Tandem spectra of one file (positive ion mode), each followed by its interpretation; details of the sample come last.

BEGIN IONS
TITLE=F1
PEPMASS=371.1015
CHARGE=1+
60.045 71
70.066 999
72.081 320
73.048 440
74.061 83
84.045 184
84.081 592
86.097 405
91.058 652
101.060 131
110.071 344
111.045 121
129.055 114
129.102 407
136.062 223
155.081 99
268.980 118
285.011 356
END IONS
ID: Small ions: 136.062 C5H6N5+, 129.055 C6H9O3+, 111.045 C6H7O2+, 110.071 C5H8N3+, 101.060 C5H9O2+, 86.097 C5H12N+, 84.081 C5H10N+, 84.045 C4H6NO+, 74.061 C3H8NO+, 72.081 C4H10N+, 70.066 C4H8N+, 60.045 C2H6NO+. Commonly read as 136.062 (protonated adenine), 110.071 (histidine immonium), 86.097 (leucine or isoleucine immonium), though other structures fit. No formula scored well. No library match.

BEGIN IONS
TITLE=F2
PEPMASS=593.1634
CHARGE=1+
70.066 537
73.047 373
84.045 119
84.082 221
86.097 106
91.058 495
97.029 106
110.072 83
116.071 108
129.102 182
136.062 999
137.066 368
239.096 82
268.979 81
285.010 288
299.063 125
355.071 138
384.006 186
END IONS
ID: Small ions: 136.062 C5H6N5+, 116.071 C5H10NO2+, 110.072 C5H8N3+, 97.029 C5H5O2+, 86.097 C5H12N+, 84.082 C5H10N+, 84.045 C4H6NO+, 70.066 C4H8N+. Commonly read as 136.062 (protonated adenine), 84.082 (lysine or pipecolate immonium), 70.066 (proline immonium), though other structures fit. No formula scored well. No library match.

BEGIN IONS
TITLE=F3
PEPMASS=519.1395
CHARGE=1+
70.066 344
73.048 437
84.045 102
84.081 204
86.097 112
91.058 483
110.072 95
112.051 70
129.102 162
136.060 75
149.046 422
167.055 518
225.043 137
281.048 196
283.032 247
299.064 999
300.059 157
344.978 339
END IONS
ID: Small ions: 112.051 C4H6N3O+, 84.081 C5H10N+, 84.045 C4H6NO+, 70.066 C4H8N+. Commonly read as 84.081 (lysine or pipecolate immonium), 70.066 (proline immonium), though other structures fit. No formula scored well. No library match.

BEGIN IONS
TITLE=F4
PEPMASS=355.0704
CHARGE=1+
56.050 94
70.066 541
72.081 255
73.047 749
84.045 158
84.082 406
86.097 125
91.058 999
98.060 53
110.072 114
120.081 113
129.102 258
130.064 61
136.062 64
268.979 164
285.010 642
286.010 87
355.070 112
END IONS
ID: Reads as metal adduct ion. Confidence 0.97.

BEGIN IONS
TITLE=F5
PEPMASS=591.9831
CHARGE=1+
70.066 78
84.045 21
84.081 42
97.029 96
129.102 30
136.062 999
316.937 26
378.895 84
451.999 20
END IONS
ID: Small ions: 136.062 C5H6N5+, 97.029 C5H5O2+, 70.066 C4H8N+. Commonly read as 136.062 (protonated adenine), though other structures fit. No formula scored well. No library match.

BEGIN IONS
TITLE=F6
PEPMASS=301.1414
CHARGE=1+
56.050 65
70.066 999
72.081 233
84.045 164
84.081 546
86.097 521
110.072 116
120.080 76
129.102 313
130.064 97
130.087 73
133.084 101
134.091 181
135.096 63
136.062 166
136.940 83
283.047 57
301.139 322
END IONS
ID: Small ions: 136.062 C5H6N5+, 130.087 C6H12NO2+, 110.072 C5H8N3+, 86.097 C5H12N+, 84.081 C5H10N+, 84.045 C4H6NO+, 72.081 C4H10N+, 70.066 C4H8N+, 56.050 C3H6N+. Commonly read as 136.062 (protonated adenine), 86.097 (leucine or isoleucine immonium), 84.081 (lysine or pipecolate immonium), though other structures fit. No formula scored well. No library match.

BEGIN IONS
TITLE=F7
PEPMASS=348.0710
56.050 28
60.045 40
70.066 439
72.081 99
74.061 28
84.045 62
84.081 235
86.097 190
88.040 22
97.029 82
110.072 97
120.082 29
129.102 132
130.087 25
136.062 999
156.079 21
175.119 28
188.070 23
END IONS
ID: [M+H]+ of C10H14N5O7P, probably adenosine 5'-monophosphate, Nc1ncnc2c1ncn2C1OC(COP(=O)(O)O)C(O)C1O. Class: Purine nucleotides. Confidence 0.76.
Candidates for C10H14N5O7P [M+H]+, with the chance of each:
- adenosine 5'-monophosphate, Nc1ncnc2c1ncn2C1OC(COP(=O)(O)O)C(O)C1O 76%
- 2'-Adenylic acid, Nc1ncnc2c1ncn2C1OC(CO)C(O)C1OP(=O)(O)O 3%
- none of these 21%
Peaks:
- 70.066 C4H8N+
- 72.081 C4H10N+
- 84.045 C4H6NO+
- 84.081 C5H10N+
- 86.097 C5H12N+
- 97.029 C5H5O2+
- 110.072 C5H8N3+
- 129.102 C6H13N2O+
- 136.062 C5H6N5+ protonated adenine

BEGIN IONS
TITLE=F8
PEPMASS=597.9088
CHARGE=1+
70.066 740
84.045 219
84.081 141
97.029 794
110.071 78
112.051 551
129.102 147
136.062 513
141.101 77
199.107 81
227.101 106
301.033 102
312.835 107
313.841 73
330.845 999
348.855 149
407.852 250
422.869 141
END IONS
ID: Small ions: 136.062 C5H6N5+, 112.051 C4H6N3O+, 97.029 C5H5O2+, 84.081 C5H10N+, 84.045 C4H6NO+, 70.066 C4H8N+. Commonly read as 136.062 (protonated adenine), 84.045 (glutamate or glutamine fragment), 70.066 (proline immonium), though other structures fit. No formula scored well. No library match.

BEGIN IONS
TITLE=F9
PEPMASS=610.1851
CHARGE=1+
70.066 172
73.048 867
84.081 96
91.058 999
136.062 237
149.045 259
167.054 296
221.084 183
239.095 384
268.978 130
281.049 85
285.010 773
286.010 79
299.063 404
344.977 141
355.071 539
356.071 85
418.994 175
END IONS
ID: Reads as siloxane background ion. Confidence 0.95.

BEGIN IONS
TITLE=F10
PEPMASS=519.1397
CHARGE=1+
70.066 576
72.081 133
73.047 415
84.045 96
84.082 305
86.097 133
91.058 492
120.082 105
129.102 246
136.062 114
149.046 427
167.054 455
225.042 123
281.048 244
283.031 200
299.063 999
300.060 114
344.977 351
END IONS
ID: Small ions: 136.062 C5H6N5+, 120.082 C8H10N+, 86.097 C5H12N+, 84.082 C5H10N+, 84.045 C4H6NO+, 72.081 C4H10N+, 70.066 C4H8N+. Commonly read as 84.082 (lysine or pipecolate immonium), 70.066 (proline immonium), though other structures fit. No formula scored well. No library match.

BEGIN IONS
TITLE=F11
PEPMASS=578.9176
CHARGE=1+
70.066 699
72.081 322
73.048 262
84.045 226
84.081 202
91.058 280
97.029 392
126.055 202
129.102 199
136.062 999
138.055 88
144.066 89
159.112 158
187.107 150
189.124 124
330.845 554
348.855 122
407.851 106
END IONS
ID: Small ions: 144.066 C6H10NO3+, 136.062 C5H6N5+, 97.029 C5H5O2+, 84.081 C5H10N+, 84.045 C4H6NO+, 72.081 C4H10N+, 70.066 C4H8N+. Commonly read as 136.062 (protonated adenine), 84.081 (lysine or pipecolate immonium), 84.045 (glutamate or glutamine fragment), though other structures fit. No formula scored well. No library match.

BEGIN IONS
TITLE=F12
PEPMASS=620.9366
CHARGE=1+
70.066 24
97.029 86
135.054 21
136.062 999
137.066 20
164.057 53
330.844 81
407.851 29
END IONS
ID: Small ions: 136.062 C5H6N5+, 97.029 C5H5O2+. Commonly read as 136.062 (protonated adenine), though other structures fit. No formula scored well. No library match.

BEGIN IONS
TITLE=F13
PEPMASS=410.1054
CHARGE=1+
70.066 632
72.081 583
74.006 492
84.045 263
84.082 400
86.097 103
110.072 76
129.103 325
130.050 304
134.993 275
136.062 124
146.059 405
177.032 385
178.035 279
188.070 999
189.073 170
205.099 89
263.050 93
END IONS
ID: Small ions: 136.062 C5H6N5+, 130.050 C5H8NO3+, 129.103 C6H13N2O+, 110.072 C5H8N3+, 86.097 C5H12N+, 84.082 C5H10N+, 84.045 C4H6NO+, 72.081 C4H10N+, 70.066 C4H8N+. Commonly read as 84.082 (lysine or pipecolate immonium), 84.045 (glutamate or glutamine fragment), 70.066 (proline immonium), though other structures fit. No formula scored well. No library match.

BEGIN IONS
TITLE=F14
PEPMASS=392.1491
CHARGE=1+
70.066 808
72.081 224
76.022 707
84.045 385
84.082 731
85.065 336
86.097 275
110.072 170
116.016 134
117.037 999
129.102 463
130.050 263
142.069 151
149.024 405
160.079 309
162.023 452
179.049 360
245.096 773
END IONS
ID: Ion C15H26N3O7S+, likely [M+H]+ of C15H25N3O7S; structure open. Confidence 0.74.
Peaks:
- 70.066 C4H8N+
- 72.081 C4H10N+
- 76.022 C2H6NS+
- 84.045 C4H6NO+
- 84.082 C5H10N+
- 85.065 C5H9O+
- 86.097 C5H12N+
- 110.072 C5H8N3+
- 116.016 C4H6NOS+
- 117.037 C5H9OS+
- 129.102 C6H13N2O+
- 130.050 C5H8NO3+
- 142.069 C7H12NS+
- 149.024 C8H5O3+
- 160.079 C7H14NOS+
- 162.023 C5H8NO3S+
- 245.096 C10H17N2O3S+

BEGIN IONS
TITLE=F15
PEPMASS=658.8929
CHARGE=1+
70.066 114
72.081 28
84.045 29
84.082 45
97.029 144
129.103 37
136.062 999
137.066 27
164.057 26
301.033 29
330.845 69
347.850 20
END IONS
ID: Small ions: 136.062 C5H6N5+, 97.029 C5H5O2+, 70.066 C4H8N+. Commonly read as 136.062 (protonated adenine), though other structures fit. No formula scored well. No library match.

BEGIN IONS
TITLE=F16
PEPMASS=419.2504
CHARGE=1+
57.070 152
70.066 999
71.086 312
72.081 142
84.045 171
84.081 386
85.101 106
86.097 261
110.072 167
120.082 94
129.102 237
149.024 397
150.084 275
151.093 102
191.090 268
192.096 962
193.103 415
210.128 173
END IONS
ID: Small ions: 120.082 C8H10N+, 110.072 C5H8N3+, 86.097 C5H12N+, 85.101 C6H13+, 84.081 C5H10N+, 84.045 C4H6NO+, 72.081 C4H10N+, 71.086 C5H11+, 70.066 C4H8N+, 57.070 C4H9+. Commonly read as 110.072 (histidine immonium), 86.097 (leucine or isoleucine immonium), 84.081 (lysine or pipecolate immonium), though other structures fit. No formula scored well. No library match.

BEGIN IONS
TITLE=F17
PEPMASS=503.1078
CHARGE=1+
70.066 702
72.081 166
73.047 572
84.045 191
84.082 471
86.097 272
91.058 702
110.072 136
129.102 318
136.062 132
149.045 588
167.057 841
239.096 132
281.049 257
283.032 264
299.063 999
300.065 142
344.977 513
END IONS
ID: Small ions: 167.057 C6H7N4O2+, 149.045 C5H9O5+, 136.062 C5H6N5+, 110.072 C5H8N3+, 86.097 C5H12N+, 84.045 C4H6NO+, 72.081 C4H10N+, 70.066 C4H8N+. Commonly read as 86.097 (leucine or isoleucine immonium), 84.045 (glutamate or glutamine fragment), 70.066 (proline immonium), though other structures fit. No formula scored well. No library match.

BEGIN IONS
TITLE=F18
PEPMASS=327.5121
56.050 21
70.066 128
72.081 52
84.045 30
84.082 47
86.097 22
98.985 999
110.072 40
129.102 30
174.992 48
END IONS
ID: Small ions: 72.081 C4H10N+, 70.066 C4H8N+. No formula scored well. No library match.

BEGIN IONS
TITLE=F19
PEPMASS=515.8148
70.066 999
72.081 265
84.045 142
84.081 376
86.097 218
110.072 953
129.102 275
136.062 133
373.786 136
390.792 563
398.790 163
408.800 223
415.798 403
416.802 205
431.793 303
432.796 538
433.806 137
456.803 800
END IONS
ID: Reads as inorganic or metal-containing ion. This scan alone may not settle the call. Confidence 0.78.

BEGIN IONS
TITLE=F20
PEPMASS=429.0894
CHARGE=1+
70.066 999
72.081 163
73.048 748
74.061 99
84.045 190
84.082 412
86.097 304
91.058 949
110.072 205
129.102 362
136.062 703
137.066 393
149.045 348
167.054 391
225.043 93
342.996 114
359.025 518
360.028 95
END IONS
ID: Small ions: 149.045 C5H9O5+, 136.062 C5H6N5+, 110.072 C5H8N3+, 86.097 C5H12N+, 84.082 C5H10N+, 84.045 C4H6NO+, 74.061 C3H8NO+, 72.081 C4H10N+, 70.066 C4H8N+. Commonly read as 136.062 (protonated adenine), 110.072 (histidine immonium), 86.097 (leucine or isoleucine immonium), though other structures fit. No formula scored well. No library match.

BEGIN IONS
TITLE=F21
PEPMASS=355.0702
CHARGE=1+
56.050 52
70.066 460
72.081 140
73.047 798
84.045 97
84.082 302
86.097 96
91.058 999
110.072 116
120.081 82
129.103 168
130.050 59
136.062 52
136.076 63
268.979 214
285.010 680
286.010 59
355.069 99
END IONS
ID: Reads as metal adduct ion. Confidence 0.97.

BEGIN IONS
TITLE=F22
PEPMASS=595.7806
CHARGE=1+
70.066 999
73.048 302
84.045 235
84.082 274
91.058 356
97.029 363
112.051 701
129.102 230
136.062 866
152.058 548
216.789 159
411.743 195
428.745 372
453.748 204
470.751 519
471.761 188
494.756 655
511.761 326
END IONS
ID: Reads as inorganic or metal-containing ion. This scan alone may not settle the call. Confidence 0.78.

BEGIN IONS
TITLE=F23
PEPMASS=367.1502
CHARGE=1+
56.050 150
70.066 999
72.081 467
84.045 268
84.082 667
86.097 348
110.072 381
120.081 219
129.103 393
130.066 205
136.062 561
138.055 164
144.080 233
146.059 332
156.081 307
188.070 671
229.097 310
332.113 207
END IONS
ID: Small ions: 136.062 C5H6N5+, 130.066 C9H8N+, 129.103 C6H13N2O+, 120.081 C8H10N+, 110.072 C5H8N3+, 86.097 C5H12N+, 84.082 C5H10N+, 84.045 C4H6NO+, 72.081 C4H10N+, 70.066 C4H8N+. Commonly read as 136.062 (protonated adenine), 130.066 (indole methylene), 120.081 (phenylalanine immonium), though other structures fit. No formula scored well. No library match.

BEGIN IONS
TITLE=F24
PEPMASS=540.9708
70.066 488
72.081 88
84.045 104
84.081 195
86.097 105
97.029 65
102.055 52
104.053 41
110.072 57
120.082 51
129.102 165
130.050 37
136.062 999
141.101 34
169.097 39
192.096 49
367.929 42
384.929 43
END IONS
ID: Small ions: 136.062 C5H6N5+, 120.082 C8H10N+, 110.072 C5H8N3+, 102.055 C4H8NO2+, 97.029 C5H5O2+, 86.097 C5H12N+, 84.081 C5H10N+, 84.045 C4H6NO+, 72.081 C4H10N+, 70.066 C4H8N+. Commonly read as 136.062 (protonated adenine), 84.081 (lysine or pipecolate immonium), 70.066 (proline immonium), though other structures fit. No formula scored well. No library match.

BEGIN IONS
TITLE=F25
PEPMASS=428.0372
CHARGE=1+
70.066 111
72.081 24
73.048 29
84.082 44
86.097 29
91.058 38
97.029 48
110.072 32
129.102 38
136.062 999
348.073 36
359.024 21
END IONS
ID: Likely Adenosine 5'-diphosphate, Nc1ncnc2c1ncn2C1OC(COP(=O)(O)OP(=O)(O)O)C(O)C1O or a close isomer (C10H15N5O10P2, [M+H]+). Confidence 0.75.
Candidates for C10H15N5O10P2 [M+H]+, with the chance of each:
- Adenosine 5'-diphosphate, Nc1ncnc2c1ncn2C1OC(COP(=O)(O)OP(=O)(O)O)C(O)C1O 36%
- Adenosine 3',5'-diphosphate, Nc1ncnc2c1ncn2C1OC(COP(=O)(O)O)C(OP(=O)(O)O)C1O 6%
- none of these 58%
Peaks:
- 70.066 C4H8N+
- 84.082 C5H10N+
- 97.029 C5H5O2+
- 136.062 C5H6N5+

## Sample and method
Organism listed for the study: Rattus norvegicus
Instrument: Thermo Q Exactive HF-X Orbitrap
Preparation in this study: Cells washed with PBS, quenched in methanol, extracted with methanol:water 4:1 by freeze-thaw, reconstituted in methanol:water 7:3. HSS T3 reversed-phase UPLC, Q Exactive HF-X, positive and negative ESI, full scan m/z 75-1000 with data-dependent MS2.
Method: positive ion mode, reversed phase HSS T3
Sample: chromatography: Reversed phase; ACQUITY UPLC HSS T3 (100 x 2.1mm,1.8um); material: Rat H9C2 cell line
Study: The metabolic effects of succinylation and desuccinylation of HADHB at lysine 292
